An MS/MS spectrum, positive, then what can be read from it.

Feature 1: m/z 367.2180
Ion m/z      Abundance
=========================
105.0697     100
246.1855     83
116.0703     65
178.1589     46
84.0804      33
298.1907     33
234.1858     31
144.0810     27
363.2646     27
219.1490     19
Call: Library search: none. No confident formula. By mass alone: 116.0703 C5H10NO2+, 84.0804 C5H10N+. Possible markers: 84.0804 (lysine or pipecolate immonium). Eluted at 13.3 min.

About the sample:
Organism or sample type: Xenorhabdus eapokensis
Instrument: impact
Extract: n-butanol extract of XAD-16 resin
Material: bacterial culture extract
Method: UPLC-ESI-qTOF Impact II, positive mode
Project: Xenorhabdus eapokensis
Accession: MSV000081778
